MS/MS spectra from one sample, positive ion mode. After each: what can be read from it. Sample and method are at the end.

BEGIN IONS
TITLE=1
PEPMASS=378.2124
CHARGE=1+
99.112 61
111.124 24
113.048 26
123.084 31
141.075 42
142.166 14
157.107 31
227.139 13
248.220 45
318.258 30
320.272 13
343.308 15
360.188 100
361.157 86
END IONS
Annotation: Best ion formula, uncertain: C17H32NO8+. A better scan would help confirm this. Retention time: 13.5 min.

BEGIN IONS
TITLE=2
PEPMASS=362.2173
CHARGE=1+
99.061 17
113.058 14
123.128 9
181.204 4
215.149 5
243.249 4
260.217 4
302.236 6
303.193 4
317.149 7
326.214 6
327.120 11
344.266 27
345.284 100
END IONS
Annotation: The ion is C17H32NO7+. A better scan would help confirm this. Retention time: 13.5 min.

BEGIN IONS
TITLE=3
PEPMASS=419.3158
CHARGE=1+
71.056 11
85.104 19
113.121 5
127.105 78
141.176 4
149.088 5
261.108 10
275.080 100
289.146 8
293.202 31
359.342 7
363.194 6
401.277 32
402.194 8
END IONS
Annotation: The ion is C26H43O4+. A better scan would help confirm this. Some main peaks are unassigned, so the spectrum may be mixed. Retention time: 13.6 min.

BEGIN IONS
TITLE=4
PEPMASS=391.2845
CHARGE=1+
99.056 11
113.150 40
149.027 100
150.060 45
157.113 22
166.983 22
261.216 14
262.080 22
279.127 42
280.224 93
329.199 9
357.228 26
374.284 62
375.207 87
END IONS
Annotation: Best ion formula, uncertain: C24H39O4+. Some main peaks are unassigned, so the spectrum may be mixed. Retention time: 13.6 min.

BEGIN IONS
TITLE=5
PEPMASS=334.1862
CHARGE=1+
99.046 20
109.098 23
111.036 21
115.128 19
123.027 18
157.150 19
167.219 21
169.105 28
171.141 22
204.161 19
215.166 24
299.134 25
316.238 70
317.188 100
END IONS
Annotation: The ion is C15H28NO7+. A better scan would help confirm this. Retention time: 13.7 min.

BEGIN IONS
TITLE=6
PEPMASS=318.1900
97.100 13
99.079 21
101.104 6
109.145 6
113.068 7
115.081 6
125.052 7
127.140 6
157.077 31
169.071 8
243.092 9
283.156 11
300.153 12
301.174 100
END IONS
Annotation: The ion is C15H28NO6+. A better scan would help confirm this. Some main peaks are unassigned, so the spectrum may be mixed. Retention time: 13.7 min.

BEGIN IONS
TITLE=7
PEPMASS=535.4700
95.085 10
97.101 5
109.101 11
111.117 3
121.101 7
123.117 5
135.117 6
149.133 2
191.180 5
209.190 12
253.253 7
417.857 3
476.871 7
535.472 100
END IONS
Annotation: Best ion formula, uncertain: C34H63O4+. Retention time: 13.8 min.
Annotated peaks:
  95.085 C7H11+
  97.101 C7H13+
  109.101 C8H13+
  111.117 C8H15+
  121.101 C9H13+
  123.117 C9H15+
  135.117 C10H15+
  149.133 C11H17+
  191.180 C14H23+
  209.190 C14H25O+
  253.253 C17H33O+
  535.472 C34H63O4+ precursor

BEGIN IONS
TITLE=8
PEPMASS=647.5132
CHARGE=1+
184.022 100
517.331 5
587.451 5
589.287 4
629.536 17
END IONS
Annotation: Best ion formula, uncertain: C35H72N2O6P+. A better scan would help confirm this. Some main peaks are unassigned, so the spectrum may be mixed. Retention time: 13.8 min.

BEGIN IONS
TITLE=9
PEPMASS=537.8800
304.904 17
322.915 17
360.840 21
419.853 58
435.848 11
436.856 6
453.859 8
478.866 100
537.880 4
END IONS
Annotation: Reads as inorganic or metal-containing ion. Retention time: 13.9 min.

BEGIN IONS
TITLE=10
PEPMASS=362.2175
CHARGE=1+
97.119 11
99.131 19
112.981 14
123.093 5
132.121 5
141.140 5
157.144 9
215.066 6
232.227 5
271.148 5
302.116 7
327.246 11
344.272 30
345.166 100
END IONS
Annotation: The ion is C17H32NO7+. A better scan would help confirm this. Retention time: 13.9 min.

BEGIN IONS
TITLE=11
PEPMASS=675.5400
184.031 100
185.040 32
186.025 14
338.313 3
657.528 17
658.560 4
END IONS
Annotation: Likely the lipid SM 32:1;O2 (C37H75N2O6P, [M+H]+). A better scan would help confirm this. Retention time: 14.0 min.

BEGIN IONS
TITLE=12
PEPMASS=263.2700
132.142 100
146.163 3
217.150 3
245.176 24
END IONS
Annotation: Best ion formula, uncertain: C14H35N2O2+. A better scan would help confirm this. Some main peaks are unassigned, so the spectrum may be mixed. Retention time: 14.1 min.

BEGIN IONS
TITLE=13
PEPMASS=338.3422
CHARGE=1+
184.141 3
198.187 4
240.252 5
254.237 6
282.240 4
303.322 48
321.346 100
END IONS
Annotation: Best ion formula, uncertain: C22H44NO+. A better scan would help confirm this. Some main peaks are unassigned, so the spectrum may be mixed. Retention time: 14.1 min.

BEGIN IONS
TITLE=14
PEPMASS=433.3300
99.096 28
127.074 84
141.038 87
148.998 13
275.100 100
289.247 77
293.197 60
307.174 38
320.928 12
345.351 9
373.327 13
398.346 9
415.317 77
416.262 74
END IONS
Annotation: Best ion formula, uncertain: C27H45O4+. A better scan would help confirm this. Some main peaks are unassigned, so the spectrum may be mixed. Retention time: 14.2 min.

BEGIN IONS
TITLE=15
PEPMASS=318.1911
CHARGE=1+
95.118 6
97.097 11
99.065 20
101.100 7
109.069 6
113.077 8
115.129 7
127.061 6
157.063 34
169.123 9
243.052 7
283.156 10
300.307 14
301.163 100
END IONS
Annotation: Best ion formula, uncertain: C15H28NO6+. A better scan would help confirm this. Retention time: 14.3 min.

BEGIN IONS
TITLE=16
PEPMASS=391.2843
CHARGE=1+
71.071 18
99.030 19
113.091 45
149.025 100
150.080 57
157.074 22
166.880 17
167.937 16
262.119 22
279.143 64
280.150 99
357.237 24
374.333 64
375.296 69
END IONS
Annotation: Best ion formula, uncertain: C24H39O4+. Some main peaks are unassigned, so the spectrum may be mixed. Retention time: 14.4 min.

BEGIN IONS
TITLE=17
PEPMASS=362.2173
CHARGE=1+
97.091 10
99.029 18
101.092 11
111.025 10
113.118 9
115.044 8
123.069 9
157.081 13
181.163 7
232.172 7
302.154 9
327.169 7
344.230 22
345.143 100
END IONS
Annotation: The ion is C17H32NO7+. A better scan would help confirm this. Retention time: 14.5 min.

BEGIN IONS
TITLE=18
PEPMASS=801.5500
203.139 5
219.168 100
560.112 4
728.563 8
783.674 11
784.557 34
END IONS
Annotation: Best ion formula, uncertain: C48H73N4O6+. A better scan would help confirm this. Retention time: 14.5 min.

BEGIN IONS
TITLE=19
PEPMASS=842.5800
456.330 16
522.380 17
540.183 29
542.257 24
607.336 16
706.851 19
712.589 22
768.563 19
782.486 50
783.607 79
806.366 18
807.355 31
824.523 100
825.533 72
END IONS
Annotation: Best ion formula, uncertain: C50H76N5O6+. This ion alone may not settle the call. Retention time: 14.5 min.

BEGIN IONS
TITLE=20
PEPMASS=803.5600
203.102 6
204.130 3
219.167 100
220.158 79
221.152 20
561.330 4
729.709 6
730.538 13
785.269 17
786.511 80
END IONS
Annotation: Best ion formula, uncertain: C48H73N4O6+. The selected precursor is its M+2 isotope peak. Retention time: 14.6 min.

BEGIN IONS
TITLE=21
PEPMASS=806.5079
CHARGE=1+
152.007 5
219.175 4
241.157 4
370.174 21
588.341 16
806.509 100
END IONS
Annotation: [M+Na]+ of C48H69N3O6; a weak lead is CC(C)Cc1cc(Cn2c(=O)n(Cc3cc(CC(C)C)c(O)c(C(C)(C)C)c3)c(=O)n(Cc3cc(CC(C)C)c(O)c(C(C)(C)C)c3)c2=O)cc(C(C)(C)C)c1O or something close to it. Retention time: 14.6 min.
Possible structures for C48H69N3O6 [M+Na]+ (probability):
  Irganox 3114, CC(C)(C)c1cc(Cn2c(=O)n(Cc3cc(C(C)(C)C)c(O)c(C(C)(C)C)c3)c(=O)n(Cc3cc(C(C)(C)C)c(O)c(C(C)(C)C)c3)c2=O)cc(C(C)(C)C)c1O 30%
  CC(C)Cc1cc(Cn2c(=O)n(Cc3cc(CC(C)C)c(O)c(C(C)(C)C)c3)c(=O)n(Cc3cc(CC(C)C)c(O)c(C(C)(C)C)c3)c2=O)cc(C(C)(C)C)c1O 3%
  other 67%
Annotated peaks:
  152.007 C3H3N3NaO3+
  219.175 C15H23O+
  241.157 C15H22NaO+
  370.174 C18H25N3NaO4+
  806.509 C48H69N3NaO6+ precursor

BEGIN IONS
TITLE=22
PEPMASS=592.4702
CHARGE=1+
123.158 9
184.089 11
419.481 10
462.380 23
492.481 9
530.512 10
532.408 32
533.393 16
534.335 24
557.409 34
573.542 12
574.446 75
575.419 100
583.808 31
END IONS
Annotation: The ion is C32H67NO6P+. A better scan would help confirm this. Retention time: 14.8 min.

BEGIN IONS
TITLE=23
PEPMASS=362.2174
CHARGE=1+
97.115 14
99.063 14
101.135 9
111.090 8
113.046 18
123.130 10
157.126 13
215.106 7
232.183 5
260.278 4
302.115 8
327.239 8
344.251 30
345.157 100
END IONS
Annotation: The ion is C17H32NO7+. A better scan would help confirm this. Retention time: 14.9 min.

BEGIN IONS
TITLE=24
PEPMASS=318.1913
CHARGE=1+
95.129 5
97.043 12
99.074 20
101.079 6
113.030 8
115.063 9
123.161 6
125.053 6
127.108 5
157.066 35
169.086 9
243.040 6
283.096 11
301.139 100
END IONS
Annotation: The ion is C15H28NO6+. A better scan would help confirm this. Some main peaks are unassigned, so the spectrum may be mixed. Retention time: 14.9 min.

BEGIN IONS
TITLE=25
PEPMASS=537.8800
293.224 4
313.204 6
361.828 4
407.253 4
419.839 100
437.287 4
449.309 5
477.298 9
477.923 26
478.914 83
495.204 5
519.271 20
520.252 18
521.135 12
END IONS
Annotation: Reads as inorganic or metal-containing ion. A better scan would help confirm this. Retention time: 14.9 min.

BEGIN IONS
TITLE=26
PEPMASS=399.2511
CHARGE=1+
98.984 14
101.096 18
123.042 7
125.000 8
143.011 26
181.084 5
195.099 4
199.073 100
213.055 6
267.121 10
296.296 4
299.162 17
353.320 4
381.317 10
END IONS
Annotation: Likely Tri(butoxyethyl)phosphate, CCCCOCCOP(=O)(OCCOCCCC)OCCOCCCC (C18H39O7P, [M+H]+). Likely class: Organic phosphoric acids and derivatives. Retention time: 15.0 min.
Possible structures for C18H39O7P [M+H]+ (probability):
  Tri(butoxyethyl)phosphate, CCCCOCCOP(=O)(OCCOCCCC)OCCOCCCC 89%
  other 11%
Annotated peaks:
  98.984 H4O4P+
  101.096 C6H13O+ (piece *CCOCCCC)
  125.000 C2H6O4P+
  143.011 C2H8O5P+
  199.073 C6H16O5P+
  299.162 C12H28O6P+ (piece *OP(=O)(OCCOCCCC)OCCOCCCC)

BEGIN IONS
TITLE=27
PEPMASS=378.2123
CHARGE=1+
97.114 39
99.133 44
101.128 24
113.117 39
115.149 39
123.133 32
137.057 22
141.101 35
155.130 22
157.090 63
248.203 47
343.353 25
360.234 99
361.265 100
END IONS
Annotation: Low-mass fragments fit 115.149 C8H19+. Retention time: 15.2 min.

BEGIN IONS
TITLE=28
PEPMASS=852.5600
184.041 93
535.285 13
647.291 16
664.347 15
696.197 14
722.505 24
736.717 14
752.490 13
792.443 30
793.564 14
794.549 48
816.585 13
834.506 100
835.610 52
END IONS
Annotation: Best ion formula, uncertain: C43H83NO13P+. This ion alone may not settle the call. Retention time: 15.2 min.

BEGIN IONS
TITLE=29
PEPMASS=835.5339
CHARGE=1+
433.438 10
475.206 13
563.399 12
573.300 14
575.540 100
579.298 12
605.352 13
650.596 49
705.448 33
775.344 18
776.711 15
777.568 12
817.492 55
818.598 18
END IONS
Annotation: Best ion formula, uncertain: C43H80O13P+. A better scan would help confirm this. Retention time: 15.3 min.

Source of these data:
Organism or sample type: Homo sapiens
Instrument: LTQ Velos ETD
Study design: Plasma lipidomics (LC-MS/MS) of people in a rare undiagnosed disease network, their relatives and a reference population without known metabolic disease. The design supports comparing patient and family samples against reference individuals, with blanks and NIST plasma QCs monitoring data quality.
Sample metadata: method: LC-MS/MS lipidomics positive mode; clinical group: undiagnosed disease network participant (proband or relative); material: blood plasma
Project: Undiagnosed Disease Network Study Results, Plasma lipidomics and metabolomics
